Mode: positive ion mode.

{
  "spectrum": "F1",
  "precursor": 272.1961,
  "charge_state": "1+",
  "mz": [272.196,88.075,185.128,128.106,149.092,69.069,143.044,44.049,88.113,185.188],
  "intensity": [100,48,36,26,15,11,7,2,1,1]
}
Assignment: Best ion formula, uncertain: C13H26N3O3+. This scan alone may not settle the call. (p = 0.67). tR 16.6 min.
Assigned peaks: m/z 272.196 C13H26N3O3+ precursor; m/z 185.128 C9H17N2O2+ loss of C4H9NO; m/z 149.092 C5H13N2O3+; m/z 143.044 C5H7N2O3+; m/z 88.075 C4H10NO+; m/z 69.069 C5H9+; m/z 44.049 C2H6N+

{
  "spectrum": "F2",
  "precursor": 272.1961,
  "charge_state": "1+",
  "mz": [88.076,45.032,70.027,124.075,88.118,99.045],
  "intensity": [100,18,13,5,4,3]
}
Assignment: Best ion formula, uncertain: C13H26N3O3+. This scan alone may not settle the call. (p = 0.69). tR 16.8 min.
Assigned peaks: m/z 124.075 C7H10NO+; m/z 88.076 C4H10NO+

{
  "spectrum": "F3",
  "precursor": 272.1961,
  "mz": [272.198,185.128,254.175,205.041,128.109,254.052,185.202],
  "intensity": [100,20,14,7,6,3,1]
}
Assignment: Best ion formula, uncertain: C13H26N3O3+. This scan alone may not settle the call. tR 17.0 min.

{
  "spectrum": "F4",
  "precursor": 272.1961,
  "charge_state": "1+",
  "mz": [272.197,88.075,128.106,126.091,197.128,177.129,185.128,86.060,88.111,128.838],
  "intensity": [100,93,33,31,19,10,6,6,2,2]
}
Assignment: Likely formula C13H25N3O3 ([M+H]+, ion C13H26N3O3+). This scan alone may not settle the call. (p = 0.73). tR 17.1 min.
Assigned peaks: m/z 272.197 C13H26N3O3+ precursor; m/z 197.128 C10H17N2O2+ loss of C3H9NO; m/z 185.128 C9H17N2O2+ loss of C4H9NO; m/z 128.106 C7H14NO+; m/z 126.091 C7H12NO+; m/z 88.075 C4H10NO+; m/z 86.060 C4H8NO+

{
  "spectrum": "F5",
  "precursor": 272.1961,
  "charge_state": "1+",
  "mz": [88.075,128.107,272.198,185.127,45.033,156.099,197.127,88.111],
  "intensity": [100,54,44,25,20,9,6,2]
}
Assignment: Best ion formula, uncertain: C13H26N3O3+. This scan alone may not settle the call. (p = 0.69). tR 16.8 min.
Assigned peaks: m/z 272.198 C13H26N3O3+ precursor; m/z 197.127 C10H17N2O2+ loss of C3H9NO; m/z 128.107 C7H14NO+; m/z 88.075 C4H10NO+; m/z 45.033 C2H5O+

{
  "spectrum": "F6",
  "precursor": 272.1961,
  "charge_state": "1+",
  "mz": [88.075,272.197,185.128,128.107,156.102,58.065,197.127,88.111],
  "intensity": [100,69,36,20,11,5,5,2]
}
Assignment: Best ion formula, uncertain: C13H26N3O3+. This scan alone may not settle the call. (p = 0.67). tR 16.9 min.
Assigned peaks: m/z 272.197 C13H26N3O3+ precursor; m/z 185.128 C9H17N2O2+ loss of C4H9NO; m/z 156.102 C8H14NO2+; m/z 128.107 C7H14NO+; m/z 88.075 C4H10NO+; m/z 58.065 C3H8N+

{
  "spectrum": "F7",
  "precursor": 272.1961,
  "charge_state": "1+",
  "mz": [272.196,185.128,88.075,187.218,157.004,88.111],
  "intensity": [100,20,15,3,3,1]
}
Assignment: Best ion formula, uncertain: C13H26N3O3+. This scan alone may not settle the call. (p = 0.69). tR 16.8 min.
Assigned peaks: m/z 272.196 C13H26N3O3+ precursor; m/z 185.128 C9H17N2O2+ loss of C4H9NO; m/z 88.075 C4H10NO+

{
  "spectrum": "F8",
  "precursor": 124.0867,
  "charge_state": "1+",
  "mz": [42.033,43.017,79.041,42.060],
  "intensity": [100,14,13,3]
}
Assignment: Best ion formula, uncertain: C6H10N3+. (p = 0.52). tR 16.8 min.
Ranked candidates for C6H9N3 [M+H]+: 0.26 benzene-1,3,5-triamine, Nc1cc(N)cc(N)c1; 0.74 not listed
Assigned peaks: m/z 79.041 C5H5N+•; m/z 42.033 C2H4N+ loss of C4H6N2

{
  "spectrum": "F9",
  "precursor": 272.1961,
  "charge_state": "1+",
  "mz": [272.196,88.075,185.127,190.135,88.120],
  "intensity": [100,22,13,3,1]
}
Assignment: Likely formula C13H25N3O3 ([M+H]+, ion C13H26N3O3+). This scan alone may not settle the call. (p = 0.73). tR 17.1 min.
Assigned peaks: m/z 272.196 C13H26N3O3+ precursor; m/z 185.127 C9H17N2O2+ loss of C4H9NO; m/z 88.075 C4H10NO+

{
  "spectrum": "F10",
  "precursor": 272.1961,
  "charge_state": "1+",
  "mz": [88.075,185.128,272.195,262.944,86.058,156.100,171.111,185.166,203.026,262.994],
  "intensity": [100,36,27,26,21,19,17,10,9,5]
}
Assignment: Best ion formula, uncertain: C13H26N3O3+. This scan alone may not settle the call. (p = 0.69). tR 16.9 min.
Assigned peaks: m/z 272.195 C13H26N3O3+ precursor; m/z 185.128 C9H17N2O2+ loss of C4H9NO; m/z 88.075 C4H10NO+

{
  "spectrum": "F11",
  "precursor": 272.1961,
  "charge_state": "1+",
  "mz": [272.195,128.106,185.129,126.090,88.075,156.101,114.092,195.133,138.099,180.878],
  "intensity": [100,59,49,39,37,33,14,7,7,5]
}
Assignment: Candidate ion formulas, none certain: C13H26N3O3+ (79% of fragment height). If right, neutral C13H25N3O3, [M+H]+. Assuming C13H26N3O3+: peaks explained: 185.129 C9H17N2O2+, 156.101 C8H14NO2+, 128.106 C7H14NO+, 126.090 C7H12NO+, 114.092 C6H12NO+, 88.075 C4H10NO+. tR 16.6 min.

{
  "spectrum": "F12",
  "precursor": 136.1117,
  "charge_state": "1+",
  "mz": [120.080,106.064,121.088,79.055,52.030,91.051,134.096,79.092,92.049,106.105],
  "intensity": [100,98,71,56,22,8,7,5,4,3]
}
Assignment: The ion is C9H14N+. This scan alone may not settle the call. (p = 0.98). tR 16.7 min.
Assigned peaks: m/z 121.088 C8H11N+•; m/z 120.080 C8H10N+ loss of CH4; m/z 92.049 C6H6N+ loss of C3H8

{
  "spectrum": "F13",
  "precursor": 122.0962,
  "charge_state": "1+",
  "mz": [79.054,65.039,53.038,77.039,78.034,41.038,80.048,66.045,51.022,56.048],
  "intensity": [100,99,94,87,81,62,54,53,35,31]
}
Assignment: The ion is C8H12N+. This scan alone may not settle the call. (p = 0.98). tR 17.2 min.
Assigned peaks: m/z 80.048 C5H6N+ loss of C3H6; m/z 79.054 C6H7+ loss of C2H5N; m/z 78.034 C5H4N+ loss of C3H8; m/z 77.039 C6H5+ loss of C2H7N; m/z 65.039 C5H5+ loss of C3H7N; m/z 53.038 C4H5+ loss of C4H7N; m/z 41.038 C3H5+ loss of C5H7N

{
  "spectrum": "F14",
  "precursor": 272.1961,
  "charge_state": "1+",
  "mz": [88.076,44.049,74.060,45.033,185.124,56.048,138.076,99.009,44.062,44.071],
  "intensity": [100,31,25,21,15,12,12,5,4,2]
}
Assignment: Best ion formula, uncertain: C13H26N3O3+. This scan alone may not settle the call. (p = 0.69). tR 16.8 min.
Assigned peaks: m/z 88.076 C4H10NO+; m/z 74.060 C3H8NO+; m/z 45.033 C2H5O+; m/z 44.049 C2H6N+

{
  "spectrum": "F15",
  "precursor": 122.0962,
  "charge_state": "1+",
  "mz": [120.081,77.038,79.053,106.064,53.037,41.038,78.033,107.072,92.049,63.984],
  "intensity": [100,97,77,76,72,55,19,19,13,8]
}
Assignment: The ion is C8H12N+. (p = 1.00). tR 16.8 min.
Assigned peaks: m/z 107.072 C7H9N+•; m/z 106.064 C7H8N+ loss of CH4; m/z 92.049 C6H6N+ loss of C2H6; m/z 79.053 C6H7+ loss of C2H5N; m/z 78.033 C5H4N+ loss of C3H8; m/z 77.038 C6H5+ loss of C2H7N; m/z 41.038 C3H5+ loss of C5H7N

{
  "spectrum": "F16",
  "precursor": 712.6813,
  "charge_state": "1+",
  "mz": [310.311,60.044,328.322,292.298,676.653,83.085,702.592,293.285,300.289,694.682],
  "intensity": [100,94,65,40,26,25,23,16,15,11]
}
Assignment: Probably Cer 44:0;O4, C44H89NO5, as [M+H]+. (p = 0.71). tR 16.7 min.
Assigned peaks: m/z 328.322 C20H42NO2+; m/z 310.311 C20H40NO+; m/z 300.289 C18H38NO2+; m/z 293.285 C20H37O+; m/z 83.085 C6H11+; m/z 60.044 C2H6NO+

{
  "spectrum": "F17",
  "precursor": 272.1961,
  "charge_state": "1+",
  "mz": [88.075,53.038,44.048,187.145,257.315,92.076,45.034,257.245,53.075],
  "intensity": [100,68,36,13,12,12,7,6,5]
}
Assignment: By mass alone: 88.075 C4H10NO+, 53.038 C4H5+, 45.034 C2H5O+. tR 16.6 min.

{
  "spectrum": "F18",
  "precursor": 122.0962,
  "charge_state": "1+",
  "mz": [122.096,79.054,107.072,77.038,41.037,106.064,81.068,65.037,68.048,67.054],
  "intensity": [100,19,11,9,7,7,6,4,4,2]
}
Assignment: The ion is C8H12N+. This scan alone may not settle the call. (p = 0.98). tR 16.6 min.
Assigned peaks: m/z 122.096 C8H12N+ precursor; m/z 107.072 C7H9N+•; m/z 106.064 C7H8N+ loss of CH4; m/z 79.054 C6H7+ loss of C2H5N; m/z 77.038 C6H5+ loss of C2H7N; m/z 67.054 C5H7+ loss of C3H5N

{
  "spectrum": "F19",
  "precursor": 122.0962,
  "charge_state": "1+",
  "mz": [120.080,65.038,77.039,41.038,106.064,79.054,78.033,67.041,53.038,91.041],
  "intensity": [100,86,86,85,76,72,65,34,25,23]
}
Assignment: Likely formula C8H11N ([M+H]+, ion C8H12N+). (p = 0.96). tR 17.0 min.
Ranked candidates for C8H11N [M+H]+: 0.28 2,4,6-Trimethylpyridine, Cc1cc(C)nc(C)c1; 0.06 2,3,6-trimethylpyridine, Cc1ccc(C)c(C)n1; 0.04 2,3,5-Trimethylpyridine, Cc1cnc(C)c(C)c1; 0.62 not listed
Assigned peaks: m/z 106.064 C7H8N+ loss of CH4; m/z 79.054 C6H7+ loss of C2H5N; m/z 78.033 C5H4N+ loss of C3H8; m/z 77.039 C6H5+ loss of C2H7N; m/z 65.038 C5H5+ loss of C3H7N; m/z 53.038 C4H5+ loss of C4H7N; m/z 41.038 C3H5+ loss of C5H7N

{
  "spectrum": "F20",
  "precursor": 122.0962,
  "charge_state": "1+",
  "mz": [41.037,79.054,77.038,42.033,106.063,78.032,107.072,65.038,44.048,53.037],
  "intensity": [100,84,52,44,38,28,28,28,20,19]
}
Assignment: Likely formula C8H11N ([M+H]+, ion C8H12N+). (p = 0.96). tR 16.7 min.
Ranked candidates for C8H11N [M+H]+: 0.28 2,4,6-Trimethylpyridine, Cc1cc(C)nc(C)c1; 0.06 2,3,6-trimethylpyridine, Cc1ccc(C)c(C)n1; 0.04 2,3,5-Trimethylpyridine, Cc1cnc(C)c(C)c1; 0.62 not listed
Assigned peaks: m/z 107.072 C7H9N+•; m/z 79.054 C6H7+ loss of C2H5N; m/z 77.038 C6H5+ loss of C2H7N; m/z 65.038 C5H5+ loss of C3H7N; m/z 42.033 C2H4N+ loss of C6H8

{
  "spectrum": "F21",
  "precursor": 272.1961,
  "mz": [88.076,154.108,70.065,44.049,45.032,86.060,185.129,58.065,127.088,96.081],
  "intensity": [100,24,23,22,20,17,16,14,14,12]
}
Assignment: Best ion formula, uncertain: C13H26N3O3+. This scan alone may not settle the call. (p = 0.69). tR 16.7 min.
Assigned peaks: m/z 185.129 C9H17N2O2+ loss of C4H9NO; m/z 96.081 C6H10N+; m/z 88.076 C4H10NO+; m/z 86.060 C4H8NO+; m/z 70.065 C4H8N+; m/z 58.065 C3H8N+; m/z 44.049 C2H6N+

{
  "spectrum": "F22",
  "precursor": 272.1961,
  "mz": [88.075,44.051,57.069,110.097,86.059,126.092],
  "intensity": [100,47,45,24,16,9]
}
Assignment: Best ion formula, uncertain: C13H26N3O3+. This scan alone may not settle the call. (p = 0.73). tR 17.0 min.
Assigned peaks: m/z 126.092 C7H12NO+; m/z 110.097 C7H12N+; m/z 88.075 C4H10NO+; m/z 86.059 C4H8NO+; m/z 57.069 C4H9+

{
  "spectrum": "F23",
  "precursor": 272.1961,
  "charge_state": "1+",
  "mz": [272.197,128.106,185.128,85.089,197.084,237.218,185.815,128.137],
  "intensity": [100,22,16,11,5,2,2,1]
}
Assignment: Likely formula C13H25N3O3 ([M+H]+, ion C13H26N3O3+). This scan alone may not settle the call. (p = 0.73). tR 17.1 min.
Assigned peaks: m/z 272.197 C13H26N3O3+ precursor; m/z 185.128 C9H17N2O2+ loss of C4H9NO; m/z 128.106 C7H14NO+

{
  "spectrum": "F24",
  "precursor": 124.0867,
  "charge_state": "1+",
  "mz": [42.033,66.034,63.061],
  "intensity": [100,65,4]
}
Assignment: Likely formula C6H9N3 ([M+H]+, ion C6H10N3+). tR 16.9 min.

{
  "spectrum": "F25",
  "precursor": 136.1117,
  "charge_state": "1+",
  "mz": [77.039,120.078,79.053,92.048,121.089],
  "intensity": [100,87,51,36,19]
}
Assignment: The ion is C9H14N+. This scan alone may not settle the call. tR 17.1 min.

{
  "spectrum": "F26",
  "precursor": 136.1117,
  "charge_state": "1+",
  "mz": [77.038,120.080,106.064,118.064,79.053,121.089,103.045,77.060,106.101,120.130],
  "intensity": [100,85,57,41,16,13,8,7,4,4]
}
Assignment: The ion is C9H14N+. This scan alone may not settle the call. (p = 0.98). tR 17.0 min.
Assigned peaks: m/z 121.089 C8H11N+•; m/z 120.080 C8H10N+ loss of CH4; m/z 79.053 C6H7+ loss of C3H7N; m/z 77.038 C6H5+ loss of C3H9N

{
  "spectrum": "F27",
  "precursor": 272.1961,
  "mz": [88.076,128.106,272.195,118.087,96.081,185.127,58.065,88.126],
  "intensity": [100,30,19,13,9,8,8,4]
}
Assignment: Best ion formula, uncertain: C13H26N3O3+. This scan alone may not settle the call. (p = 0.69). tR 16.7 min.
Assigned peaks: m/z 272.195 C13H26N3O3+ precursor; m/z 128.106 C7H14NO+; m/z 96.081 C6H10N+; m/z 88.076 C4H10NO+; m/z 58.065 C3H8N+

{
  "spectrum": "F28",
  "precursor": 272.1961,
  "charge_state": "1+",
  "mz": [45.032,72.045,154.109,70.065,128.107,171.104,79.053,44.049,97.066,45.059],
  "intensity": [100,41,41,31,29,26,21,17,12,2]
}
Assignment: Likely formula C13H25N3O3 ([M+H]+, ion C13H26N3O3+). This scan alone may not settle the call. (p = 0.73). tR 17.1 min.
Assigned peaks: m/z 171.104 C12H13N+•; m/z 128.107 C7H14NO+; m/z 79.053 C6H7+; m/z 72.045 C3H6NO+; m/z 70.065 C4H8N+; m/z 44.049 C2H6N+

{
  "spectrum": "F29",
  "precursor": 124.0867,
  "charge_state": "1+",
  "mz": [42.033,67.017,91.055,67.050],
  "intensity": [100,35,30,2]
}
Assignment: Likely formula C6H9N3 ([M+H]+, ion C6H10N3+). (p = 0.71). tR 16.8 min.
Ranked candidates for C6H9N3 [M+H]+: 0.06 N-ethylidene-N'-(propa-1,2-dienylamino)methanimidamide, C=C=CNN=CN=CC; 0.05 3,3'-Iminobispropanenitrile, N#CCCNCCC#N; 0.89 not listed
Assigned peaks: m/z 42.033 C2H4N+ loss of C4H6N2

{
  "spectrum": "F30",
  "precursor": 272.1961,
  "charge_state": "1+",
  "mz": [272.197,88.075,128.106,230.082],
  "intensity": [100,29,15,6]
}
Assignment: Best ion formula, uncertain: C13H26N3O3+. This scan alone may not settle the call. (p = 0.69). tR 16.9 min.
Assigned peaks: m/z 272.197 C13H26N3O3+ precursor; m/z 128.106 C7H14NO+; m/z 88.075 C4H10NO+

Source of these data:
Organism or sample type: Aspergillus section Flavi
MS platform: Agilent Quadrupole Time-of-Flight LC/MS
Preparation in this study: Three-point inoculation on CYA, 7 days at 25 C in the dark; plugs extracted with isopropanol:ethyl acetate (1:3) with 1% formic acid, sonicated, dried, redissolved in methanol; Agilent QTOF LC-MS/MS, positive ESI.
Run details: medium: Czapek yeast agar (CYA); material: agar culture plugs; extract: isopropanol:ethyl acetate (1:3) with 1% formic acid; time: 7 days
Study: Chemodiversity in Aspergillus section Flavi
